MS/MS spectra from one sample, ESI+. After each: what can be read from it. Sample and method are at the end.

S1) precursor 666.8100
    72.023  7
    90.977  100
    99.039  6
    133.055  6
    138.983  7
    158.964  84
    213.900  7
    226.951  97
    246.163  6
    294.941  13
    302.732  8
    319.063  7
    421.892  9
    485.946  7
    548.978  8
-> Likely inorganic or metal-containing ion. It comes off at 7.0 min.

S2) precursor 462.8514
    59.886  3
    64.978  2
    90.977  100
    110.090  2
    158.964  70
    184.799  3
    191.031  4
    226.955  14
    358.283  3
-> Reads as salt cluster ion (C4H8O10Cl2Na6K+). It comes off at 6.8 min.

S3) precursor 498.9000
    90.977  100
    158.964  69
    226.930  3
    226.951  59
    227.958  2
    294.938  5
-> Reads as salt cluster ion (C7H3O10F6Na6+). It comes off at 6.9 min.

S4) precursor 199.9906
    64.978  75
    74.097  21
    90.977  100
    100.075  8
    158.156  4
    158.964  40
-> Likely inorganic or metal-containing ion. It comes off at 6.9 min.

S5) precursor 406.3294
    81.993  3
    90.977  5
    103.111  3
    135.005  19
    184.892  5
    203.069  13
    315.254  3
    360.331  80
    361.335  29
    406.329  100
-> Tentative composition C25H44NO3+. A better scan would help confirm this. It comes off at 6.8 min.

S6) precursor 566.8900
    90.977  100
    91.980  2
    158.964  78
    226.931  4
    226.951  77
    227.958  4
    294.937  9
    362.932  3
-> Likely inorganic or metal-containing ion. It comes off at 7.0 min.

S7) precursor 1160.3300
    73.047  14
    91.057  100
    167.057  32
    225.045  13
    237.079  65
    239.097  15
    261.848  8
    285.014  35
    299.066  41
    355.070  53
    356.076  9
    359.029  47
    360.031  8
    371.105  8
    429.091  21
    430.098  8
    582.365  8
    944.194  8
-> Likely siloxane background ion. It comes off at 6.9 min.

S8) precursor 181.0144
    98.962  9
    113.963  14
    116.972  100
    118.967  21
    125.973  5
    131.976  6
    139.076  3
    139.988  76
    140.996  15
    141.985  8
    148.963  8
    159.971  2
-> Likely inorganic or metal-containing ion. It comes off at 6.9 min.

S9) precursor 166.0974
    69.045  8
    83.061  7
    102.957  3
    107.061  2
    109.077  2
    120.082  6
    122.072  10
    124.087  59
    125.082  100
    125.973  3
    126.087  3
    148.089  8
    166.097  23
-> Composition C8H12N3O+; not identified further. A better scan would help confirm this. It comes off at 6.7 min.

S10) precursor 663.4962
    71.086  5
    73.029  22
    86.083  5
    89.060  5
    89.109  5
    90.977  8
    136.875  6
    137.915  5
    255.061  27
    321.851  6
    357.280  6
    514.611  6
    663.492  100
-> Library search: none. No confident formula. Fragments with one fitting formula: 89.060 C4H9O2+, 73.029 C3H5O2+, 71.086 C5H11+. Often a marker: 89.060 (polyethylene glycol unit); isomers are possible. It comes off at 6.8 min.

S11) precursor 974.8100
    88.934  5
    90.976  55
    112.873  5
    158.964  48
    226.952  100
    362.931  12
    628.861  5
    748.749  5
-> Reads as salt cluster ion (C14H10O24F6Na13+). It comes off at 7.0 min.

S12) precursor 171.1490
    55.055  4 [C4H7+]
    62.982  2
    72.045  43 [C3H6NO+ (C6H13N lost)]
    83.086  12 [C6H11+ (C3H8N2O lost)]
    85.077  2
    86.060  2
    86.097  4 [C5H12N+ (C4H7NO lost)]
    89.071  71 [C3H9N2O+ (C6H10 lost)]
    90.977  2
    130.062  2
    171.149  100 [C9H19N2O+ precursor]
-> Ion C9H19N2O+, likely [M+H]+ of C9H18N2O; structure open. It comes off at 6.6 min.
Chance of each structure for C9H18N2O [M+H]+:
  3-Cyclohexyl-1,1-dimethylurea, CN(C)C(=O)NC1CCCCC1: 0.28
  something else: 0.72

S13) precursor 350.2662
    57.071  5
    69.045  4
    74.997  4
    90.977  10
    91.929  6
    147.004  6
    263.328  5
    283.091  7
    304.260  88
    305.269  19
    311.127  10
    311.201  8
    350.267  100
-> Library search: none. No confident formula. Precursor loses CH2O2 to 304.260. Fragments with one fitting formula: 57.071 C4H9+. It comes off at 6.7 min.

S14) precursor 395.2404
    53.954  1
    53.979  1
    58.066  2
    90.976  14
    158.966  7
    181.781  2
    182.916  2
    303.233  8 [C20H31O2+ (H5NaO4 lost)]
    349.235  39 [C19H34NaO4+ (CH2O2 lost)]
    350.244  9
    379.321  8
    395.240  100 [C20H36NaO6+ precursor]
-> Tentative composition C20H36NaO6+. It comes off at 6.8 min.

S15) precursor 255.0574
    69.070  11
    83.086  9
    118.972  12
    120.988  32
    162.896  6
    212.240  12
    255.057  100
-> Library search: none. No confident formula. It comes off at 6.8 min.

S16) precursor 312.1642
    71.086  3
    73.029  100 [C3H5O2+]
    89.060  42 [C4H9O2+]
    90.977  25
    91.055  6 [C7H7+]
    107.967  34
    130.009  3
    133.086  41 [C6H13O3+]
    134.090  3
    158.965  9
    177.015  7
    177.114  3
    239.148  39 [C10H23O6+ (C2H3NO2 lost)]
    240.155  6
    245.114  4
    267.147  6
    268.097  41
    286.111  20
-> Tentative composition C12H26NO8+. A better scan would help confirm this. It comes off at 6.7 min.
Chance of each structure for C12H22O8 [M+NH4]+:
  O=COCCOCCOCCOCCOCCOC=O (in silico): 0.11
  something else: 0.89

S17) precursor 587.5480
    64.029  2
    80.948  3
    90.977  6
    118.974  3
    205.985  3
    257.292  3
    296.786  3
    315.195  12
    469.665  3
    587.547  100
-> Composition C36H72N2NaO2+; not identified further. Another ion of the same compound would help confirm this. It comes off at 6.9 min.

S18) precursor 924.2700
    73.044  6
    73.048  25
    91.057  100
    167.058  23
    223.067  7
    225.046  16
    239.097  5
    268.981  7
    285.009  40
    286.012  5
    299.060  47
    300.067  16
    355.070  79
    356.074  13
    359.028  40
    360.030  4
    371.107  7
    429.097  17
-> Likely siloxane background ion. It comes off at 6.8 min.

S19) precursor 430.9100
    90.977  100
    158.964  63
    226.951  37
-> Likely inorganic or metal-containing ion. It comes off at 7.0 min.

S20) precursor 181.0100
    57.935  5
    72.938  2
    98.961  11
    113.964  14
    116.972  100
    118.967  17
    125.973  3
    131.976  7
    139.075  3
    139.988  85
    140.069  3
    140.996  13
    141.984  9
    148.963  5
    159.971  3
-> Likely inorganic or metal-containing ion. A better scan would help confirm this. It comes off at 6.7 min.

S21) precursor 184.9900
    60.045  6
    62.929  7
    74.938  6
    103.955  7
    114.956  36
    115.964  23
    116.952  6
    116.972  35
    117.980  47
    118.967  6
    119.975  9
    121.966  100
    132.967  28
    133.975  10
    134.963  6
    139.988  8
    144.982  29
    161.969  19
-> Likely inorganic or metal-containing ion. It comes off at 6.8 min.

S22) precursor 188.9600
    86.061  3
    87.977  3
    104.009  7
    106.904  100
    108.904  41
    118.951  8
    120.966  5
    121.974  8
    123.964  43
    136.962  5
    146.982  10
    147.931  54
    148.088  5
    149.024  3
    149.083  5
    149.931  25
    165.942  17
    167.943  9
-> Likely inorganic or metal-containing ion. It comes off at 6.7 min.

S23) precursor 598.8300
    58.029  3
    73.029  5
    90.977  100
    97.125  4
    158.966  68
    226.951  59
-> Likely inorganic or metal-containing ion. It comes off at 7.0 min.

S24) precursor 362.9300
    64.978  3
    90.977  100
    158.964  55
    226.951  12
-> Reads as salt cluster ion (C2H9O10SNa6+). It comes off at 6.7 min.

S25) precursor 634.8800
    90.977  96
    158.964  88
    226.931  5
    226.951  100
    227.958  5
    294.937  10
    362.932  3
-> Likely inorganic or metal-containing ion. It comes off at 6.7 min.

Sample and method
Species: Homo sapiens
MS platform: Q Exactive
Preparation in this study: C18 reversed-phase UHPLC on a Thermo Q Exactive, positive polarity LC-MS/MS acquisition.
Method: C18 RP-UHPLC, positive mode, Q Exactive
Material: blood plasma
Project: ONR HumanStudy
